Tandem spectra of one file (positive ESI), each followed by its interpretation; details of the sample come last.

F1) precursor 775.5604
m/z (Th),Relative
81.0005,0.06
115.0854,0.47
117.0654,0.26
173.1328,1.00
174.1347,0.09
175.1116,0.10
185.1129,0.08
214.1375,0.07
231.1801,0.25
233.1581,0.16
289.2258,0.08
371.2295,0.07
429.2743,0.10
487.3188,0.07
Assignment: Small ions: 173.1328 C13H17+, 117.0654 C4H9N2O2+. RT 8.0 min.

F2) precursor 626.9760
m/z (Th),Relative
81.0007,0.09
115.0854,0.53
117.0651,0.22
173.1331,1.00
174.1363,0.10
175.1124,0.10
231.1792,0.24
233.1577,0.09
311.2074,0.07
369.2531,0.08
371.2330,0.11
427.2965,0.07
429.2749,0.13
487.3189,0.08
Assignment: Small ions: 173.1331 C13H17+, 117.0651 C4H9N2O2+. RT 7.3 min.

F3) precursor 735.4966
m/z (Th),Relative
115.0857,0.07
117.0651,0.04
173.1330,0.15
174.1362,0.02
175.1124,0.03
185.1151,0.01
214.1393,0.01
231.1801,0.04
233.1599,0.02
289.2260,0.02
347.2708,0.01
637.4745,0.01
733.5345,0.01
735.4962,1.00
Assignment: Small ions: 173.1330 C13H17+, 117.0651 C4H9N2O2+. RT 7.7 min.

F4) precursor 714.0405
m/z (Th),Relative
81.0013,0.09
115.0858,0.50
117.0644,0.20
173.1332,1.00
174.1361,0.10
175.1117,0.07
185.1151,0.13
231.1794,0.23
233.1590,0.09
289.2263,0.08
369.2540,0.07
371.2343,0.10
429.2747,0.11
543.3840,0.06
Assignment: Small ions: 173.1332 C13H17+, 115.0858 C5H11N2O+. RT 7.8 min.

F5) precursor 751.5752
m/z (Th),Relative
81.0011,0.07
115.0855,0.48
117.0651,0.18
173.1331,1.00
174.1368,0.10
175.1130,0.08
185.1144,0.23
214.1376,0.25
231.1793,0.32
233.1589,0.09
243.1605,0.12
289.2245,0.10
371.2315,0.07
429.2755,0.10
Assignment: Small ions: 173.1331 C13H17+, 117.0651 C4H9N2O2+. RT 7.9 min.

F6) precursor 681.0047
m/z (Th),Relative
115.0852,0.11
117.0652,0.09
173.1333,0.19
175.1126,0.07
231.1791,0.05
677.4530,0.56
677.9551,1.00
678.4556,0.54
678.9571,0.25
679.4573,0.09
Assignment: Small ions: 173.1333 C13H17+, 117.0652 C4H9N2O2+. RT 7.4 min.

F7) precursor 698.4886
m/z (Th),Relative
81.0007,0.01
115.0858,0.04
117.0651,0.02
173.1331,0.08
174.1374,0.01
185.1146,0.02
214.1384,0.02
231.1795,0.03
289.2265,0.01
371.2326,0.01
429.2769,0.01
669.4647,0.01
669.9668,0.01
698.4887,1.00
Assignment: Small ions: 173.1331 C13H17+, 117.0651 C4H9N2O2+, 115.0858 C5H11N2O+. RT 7.4 min.

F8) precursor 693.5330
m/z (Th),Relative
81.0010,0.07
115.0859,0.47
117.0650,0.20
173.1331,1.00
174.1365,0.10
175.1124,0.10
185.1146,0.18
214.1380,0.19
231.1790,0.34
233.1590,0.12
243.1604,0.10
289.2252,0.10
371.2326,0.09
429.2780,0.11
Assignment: Small ions: 173.1331 C13H17+, 117.0650 C4H9N2O2+, 115.0859 C5H11N2O+. RT 7.5 min.

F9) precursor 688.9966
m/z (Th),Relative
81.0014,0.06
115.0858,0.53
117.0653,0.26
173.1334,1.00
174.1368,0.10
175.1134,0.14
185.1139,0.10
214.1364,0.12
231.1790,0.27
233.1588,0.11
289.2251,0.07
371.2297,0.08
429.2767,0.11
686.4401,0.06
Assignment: Small ions: 173.1334 C13H17+, 117.0653 C4H9N2O2+, 115.0858 C5H11N2O+. RT 7.4 min.

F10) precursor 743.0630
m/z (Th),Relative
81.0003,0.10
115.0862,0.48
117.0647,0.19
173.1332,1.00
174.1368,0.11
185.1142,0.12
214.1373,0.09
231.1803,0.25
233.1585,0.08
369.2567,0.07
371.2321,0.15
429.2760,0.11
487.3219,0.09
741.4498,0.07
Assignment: Small ions: 173.1332 C13H17+, 115.0862 C5H11N2O+. RT 8.0 min.

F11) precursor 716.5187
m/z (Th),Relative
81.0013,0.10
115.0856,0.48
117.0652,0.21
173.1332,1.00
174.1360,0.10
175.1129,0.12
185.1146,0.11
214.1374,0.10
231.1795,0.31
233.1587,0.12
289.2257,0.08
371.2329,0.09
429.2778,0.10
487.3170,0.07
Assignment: Small ions: 173.1332 C13H17+, 117.0652 C4H9N2O2+. RT 7.7 min.

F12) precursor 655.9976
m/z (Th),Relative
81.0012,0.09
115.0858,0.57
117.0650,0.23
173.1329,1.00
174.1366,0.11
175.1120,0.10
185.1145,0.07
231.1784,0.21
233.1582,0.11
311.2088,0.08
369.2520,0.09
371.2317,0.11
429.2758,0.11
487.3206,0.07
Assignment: Small ions: 173.1329 C13H17+, 117.0650 C4H9N2O2+, 115.0858 C5H11N2O+. RT 7.4 min.

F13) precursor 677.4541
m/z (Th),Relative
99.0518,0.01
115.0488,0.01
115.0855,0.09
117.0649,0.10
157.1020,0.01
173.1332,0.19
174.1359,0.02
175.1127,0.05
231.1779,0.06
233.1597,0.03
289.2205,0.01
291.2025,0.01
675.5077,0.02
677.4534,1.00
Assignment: Ion formula probably C37H67NaO7P+. Another ion of the same compound would help confirm this. RT 7.4 min.

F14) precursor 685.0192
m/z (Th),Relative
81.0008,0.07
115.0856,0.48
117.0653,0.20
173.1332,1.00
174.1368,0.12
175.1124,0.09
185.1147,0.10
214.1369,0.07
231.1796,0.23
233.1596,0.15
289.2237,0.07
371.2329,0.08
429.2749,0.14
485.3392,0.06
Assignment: Small ions: 173.1332 C13H17+, 117.0653 C4H9N2O2+. RT 7.5 min.

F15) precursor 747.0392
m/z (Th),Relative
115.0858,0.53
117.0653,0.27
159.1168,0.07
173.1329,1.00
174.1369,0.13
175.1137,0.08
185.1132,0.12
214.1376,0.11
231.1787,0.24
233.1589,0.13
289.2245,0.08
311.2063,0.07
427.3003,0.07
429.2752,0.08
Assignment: Small ions: 173.1329 C13H17+, 159.1168 C12H15+, 117.0653 C4H9N2O2+, 115.0858 C5H11N2O+. RT 7.8 min.

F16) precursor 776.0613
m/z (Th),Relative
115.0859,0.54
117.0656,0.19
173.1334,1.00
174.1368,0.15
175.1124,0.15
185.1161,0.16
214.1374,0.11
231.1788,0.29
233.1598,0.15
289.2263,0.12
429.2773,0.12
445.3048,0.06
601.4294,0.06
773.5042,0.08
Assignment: Small ions: 173.1334 C13H17+, 117.0656 C4H9N2O2+, 115.0859 C5H11N2O+. RT 8.0 min.

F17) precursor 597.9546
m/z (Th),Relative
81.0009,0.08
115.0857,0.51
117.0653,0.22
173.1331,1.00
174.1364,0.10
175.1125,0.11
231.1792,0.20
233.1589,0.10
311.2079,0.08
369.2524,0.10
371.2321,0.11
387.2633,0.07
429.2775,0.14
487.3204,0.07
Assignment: Small ions: 173.1331 C13H17+, 117.0653 C4H9N2O2+, 115.0857 C5H11N2O+. RT 7.1 min.

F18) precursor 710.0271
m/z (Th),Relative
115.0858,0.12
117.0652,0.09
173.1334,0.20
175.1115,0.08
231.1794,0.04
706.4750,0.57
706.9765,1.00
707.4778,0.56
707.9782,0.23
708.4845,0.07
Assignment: Small ions: 173.1334 C13H17+, 117.0652 C4H9N2O2+, 115.0858 C5H11N2O+. RT 7.6 min.

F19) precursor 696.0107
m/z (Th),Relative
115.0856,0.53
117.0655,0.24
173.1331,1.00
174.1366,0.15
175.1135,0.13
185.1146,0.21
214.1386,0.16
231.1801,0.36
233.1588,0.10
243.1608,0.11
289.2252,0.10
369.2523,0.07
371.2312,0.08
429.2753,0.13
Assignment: Small ions: 173.1331 C13H17+, 117.0655 C4H9N2O2+. RT 7.5 min.

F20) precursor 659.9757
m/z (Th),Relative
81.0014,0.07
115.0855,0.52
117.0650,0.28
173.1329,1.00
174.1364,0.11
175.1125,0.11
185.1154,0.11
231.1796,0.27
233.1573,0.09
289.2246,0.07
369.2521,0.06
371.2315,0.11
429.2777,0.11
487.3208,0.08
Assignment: Small ions: 173.1329 C13H17+, 117.0650 C4H9N2O2+. RT 7.3 min.

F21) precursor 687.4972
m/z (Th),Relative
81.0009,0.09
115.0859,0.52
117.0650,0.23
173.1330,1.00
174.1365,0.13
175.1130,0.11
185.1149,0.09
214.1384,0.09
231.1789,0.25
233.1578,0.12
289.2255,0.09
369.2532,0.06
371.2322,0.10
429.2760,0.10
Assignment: Candidate ion formulas, none certain: C35H72N2NaO7S+ (92% of fragment height). Small ions: 173.1330 C13H17+, 117.0650 C4H9N2O2+, 115.0859 C5H11N2O+. RT 7.5 min.

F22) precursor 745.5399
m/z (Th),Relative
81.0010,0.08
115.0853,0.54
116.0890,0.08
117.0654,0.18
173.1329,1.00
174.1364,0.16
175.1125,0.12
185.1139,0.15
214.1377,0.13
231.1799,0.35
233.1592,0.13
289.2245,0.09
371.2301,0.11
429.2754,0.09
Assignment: Small ions: 173.1329 C13H17+, 117.0654 C4H9N2O2+. RT 7.9 min.

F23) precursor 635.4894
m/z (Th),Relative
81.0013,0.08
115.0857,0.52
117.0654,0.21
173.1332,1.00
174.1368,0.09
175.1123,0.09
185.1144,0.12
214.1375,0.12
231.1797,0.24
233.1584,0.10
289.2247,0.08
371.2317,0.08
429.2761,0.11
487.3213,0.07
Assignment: Small ions: 173.1332 C13H17+, 117.0654 C4H9N2O2+, 115.0857 C5H11N2O+. RT 7.3 min.

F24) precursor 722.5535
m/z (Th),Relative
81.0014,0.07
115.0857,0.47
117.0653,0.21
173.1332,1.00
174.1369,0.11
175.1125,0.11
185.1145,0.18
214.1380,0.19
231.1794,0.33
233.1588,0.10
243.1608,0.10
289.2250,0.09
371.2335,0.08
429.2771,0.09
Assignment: Small ions: 173.1332 C13H17+, 117.0653 C4H9N2O2+. RT 7.6 min.

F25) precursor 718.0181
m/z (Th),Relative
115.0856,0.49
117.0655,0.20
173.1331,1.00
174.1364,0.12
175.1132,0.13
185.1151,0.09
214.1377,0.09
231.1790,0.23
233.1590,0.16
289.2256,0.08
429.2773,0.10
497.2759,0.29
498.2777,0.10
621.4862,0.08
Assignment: Small ions: 173.1331 C13H17+, 117.0655 C4H9N2O2+. RT 7.6 min.

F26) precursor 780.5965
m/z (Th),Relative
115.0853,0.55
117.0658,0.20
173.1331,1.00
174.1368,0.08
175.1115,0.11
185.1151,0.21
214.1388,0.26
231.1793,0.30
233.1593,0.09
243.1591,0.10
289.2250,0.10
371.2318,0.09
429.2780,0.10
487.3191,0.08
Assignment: Small ions: 173.1331 C13H17+, 117.0658 C4H9N2O2+. RT 8.0 min.

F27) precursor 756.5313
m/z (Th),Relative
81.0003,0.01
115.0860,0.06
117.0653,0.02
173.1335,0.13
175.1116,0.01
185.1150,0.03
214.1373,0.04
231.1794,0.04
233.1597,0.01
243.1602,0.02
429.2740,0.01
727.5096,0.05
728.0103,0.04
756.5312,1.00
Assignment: Small ions: 117.0653 C4H9N2O2+, 115.0860 C5H11N2O+. RT 7.8 min.

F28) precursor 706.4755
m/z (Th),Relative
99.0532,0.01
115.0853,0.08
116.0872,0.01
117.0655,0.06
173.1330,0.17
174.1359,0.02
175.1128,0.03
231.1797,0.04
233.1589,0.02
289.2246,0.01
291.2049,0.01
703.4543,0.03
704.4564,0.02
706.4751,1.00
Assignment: Small ions: 173.1330 C13H17+, 117.0655 C4H9N2O2+. RT 7.6 min.

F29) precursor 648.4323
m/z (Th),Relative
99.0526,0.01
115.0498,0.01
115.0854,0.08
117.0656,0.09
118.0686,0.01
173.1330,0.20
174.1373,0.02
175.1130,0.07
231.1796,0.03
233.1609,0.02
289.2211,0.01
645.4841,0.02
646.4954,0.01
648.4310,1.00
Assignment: Small ions: 173.1330 C13H17+, 117.0656 C4H9N2O2+. RT 7.3 min.

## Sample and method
Study organism: Several mushrooms species
MS platform: impact HD
Sample: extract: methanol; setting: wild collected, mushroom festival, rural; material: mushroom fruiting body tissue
Title: Mount Pisgah Mushrooms 2019 Samples
MassIVE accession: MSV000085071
